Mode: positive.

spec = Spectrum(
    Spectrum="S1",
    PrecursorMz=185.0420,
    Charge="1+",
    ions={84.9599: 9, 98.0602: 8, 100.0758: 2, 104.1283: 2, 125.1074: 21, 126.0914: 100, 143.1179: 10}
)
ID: Best ion formula, uncertain: C6H10NaO5+. This spectrum alone may not be enough to confirm it. Some main peaks are unassigned, so the spectrum may be mixed. Eluted at 0.6 min.

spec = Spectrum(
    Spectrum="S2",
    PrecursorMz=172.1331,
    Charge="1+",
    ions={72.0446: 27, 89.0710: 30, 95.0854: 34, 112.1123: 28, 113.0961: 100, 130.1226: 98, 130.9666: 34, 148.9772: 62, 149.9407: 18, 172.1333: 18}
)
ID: Likely formula C9H17NO2 ([M+H]+, ion C9H18NO2+). (p = 0.84). Eluted at 0.6 min.
Possible structures for C9H17NO2 [M+H]+ (probability): N-(6-oxoheptyl)acetamide, CC(=O)CCCCCNC(C)=O: 0.09; N-(5-oxoheptyl)acetamide, CCC(=O)CCCCNC(C)=O: 0.06; N-(7-oxoheptyl)acetamide, CC(=O)NCCCCCCC=O: 0.04; other: 0.81
Peaks: m/z 172.1333 C9H18NO2+ precursor; m/z 130.1226 C7H16NO+ (loss of C2H2O); m/z 113.0961 C7H13O+ (loss of C2H5NO); m/z 112.1123 C7H14N+ (loss of C2H4O2); m/z 95.0854 C7H11+ (loss of C2H7NO2); m/z 72.0446 C3H6NO+ (loss of C6H12O)

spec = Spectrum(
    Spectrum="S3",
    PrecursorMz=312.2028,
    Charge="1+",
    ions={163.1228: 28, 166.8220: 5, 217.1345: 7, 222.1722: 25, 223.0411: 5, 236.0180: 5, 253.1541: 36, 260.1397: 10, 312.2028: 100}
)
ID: Candidate ion formulas, none certain: C14H26N5O3+ (score 0.44, explains 56%). Fragments with one fitting formula: 163.1228 C10H15N2+. Eluted at 0.7 min.

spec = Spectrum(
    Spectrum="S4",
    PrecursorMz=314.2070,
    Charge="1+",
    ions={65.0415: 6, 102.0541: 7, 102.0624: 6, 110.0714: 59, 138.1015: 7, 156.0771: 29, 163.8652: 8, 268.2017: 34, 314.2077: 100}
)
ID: Likely formula C15H27N3O4 ([M+H]+, ion C15H28N3O4+). Class: Carboxylic acids and derivatives. (p = 0.70). Eluted at 1.0 min.
Possible structures for C15H27N3O4 [M+H]+ (probability): CCCCCC(O)C(CCO)n1cnc(CC(N)C(=O)O)c1 (in silico): 0.15; other: 0.85
Peaks: m/z 314.2077 C15H28N3O4+ precursor; m/z 268.2017 C14H26N3O2+ (loss of CH2O2); m/z 156.0771 C6H10N3O2+ (loss of C9H18O2); m/z 110.0714 C5H8N3+; m/z 102.0541 C4H8NO2+

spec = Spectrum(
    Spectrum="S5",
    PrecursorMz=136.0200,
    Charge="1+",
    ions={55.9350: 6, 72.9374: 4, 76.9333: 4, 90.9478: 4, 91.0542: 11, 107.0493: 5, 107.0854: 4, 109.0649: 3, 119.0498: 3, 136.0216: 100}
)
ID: Not annotated. Eluted at 0.7 min.

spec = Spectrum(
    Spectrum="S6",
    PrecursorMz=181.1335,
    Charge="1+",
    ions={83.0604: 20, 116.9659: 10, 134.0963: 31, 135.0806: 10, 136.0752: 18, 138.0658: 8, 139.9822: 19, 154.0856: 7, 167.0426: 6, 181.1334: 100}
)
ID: Likely formula C10H16N2O ([M+H]+, ion C10H17N2O+). (p = 0.88). Eluted at 0.6 min.
Peaks: m/z 181.1334 C10H17N2O+ precursor; m/z 136.0752 C8H10NO+ (loss of C2H7N); m/z 135.0806 C9H11O+ (loss of CH6N2); m/z 134.0963 C9H12N+ (loss of CH5NO); m/z 83.0604 C4H7N2+ (loss of C6H10O)

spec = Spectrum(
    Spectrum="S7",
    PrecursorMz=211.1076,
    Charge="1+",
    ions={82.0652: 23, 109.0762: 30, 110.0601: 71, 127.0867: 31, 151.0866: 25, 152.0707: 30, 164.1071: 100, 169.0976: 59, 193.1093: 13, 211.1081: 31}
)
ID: The ion is C10H15N2O3+. (p = 0.99). Eluted at 0.5 min.
Peaks: m/z 211.1081 C10H15N2O3+ precursor; m/z 169.0976 C8H13N2O2+ (loss of C2H2O); m/z 152.0707 C8H10NO2+ (loss of C2H5NO); m/z 151.0866 C8H11N2O+ (loss of C2H4O2); m/z 127.0867 C6H11N2O+ (loss of C4H4O2); m/z 110.0601 C6H8NO+ (loss of C4H7NO2); m/z 109.0762 C6H9N2+ (loss of C4H6O3); m/z 82.0652 C5H8N+ (loss of C5H7NO3)

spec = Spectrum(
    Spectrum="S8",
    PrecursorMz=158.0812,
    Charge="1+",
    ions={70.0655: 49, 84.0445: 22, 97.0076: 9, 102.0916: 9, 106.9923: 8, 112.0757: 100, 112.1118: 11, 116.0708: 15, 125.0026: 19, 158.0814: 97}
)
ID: Likely N-acetylproline, CC(=O)N1CCCC1C(=O)O (C7H11NO3, [M+H]+). (p = 0.75). Eluted at 0.5 min.
Possible structures for C7H11NO3 [M+H]+ (probability): N-acetylproline, CC(=O)N1CCCC1C(=O)O: 0.75; other: 0.25
Peaks: m/z 158.0814 C7H12NO3+ precursor; m/z 116.0708 C5H10NO2+ (loss of C2H2O); m/z 112.0757 C6H10NO+ (loss of CH2O2); m/z 102.0916 C5H12NO+ (loss of C2O2); m/z 84.0445 C4H6NO+ (loss of C3H6O2); m/z 70.0655 C4H8N+ pyrrolinium (proline/pyrrolidine immonium)

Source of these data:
Sample origin: Homo sapiens
Mass spectrometer: Q Exactive
Run details: material: stool; time: visit 1; method: C18 reverse phase, positive mode, Q Exactive; treatment: baseline (normal sleep); extract: ethanol-water (9:1)
Study: ONR Primary - Stool
MassIVE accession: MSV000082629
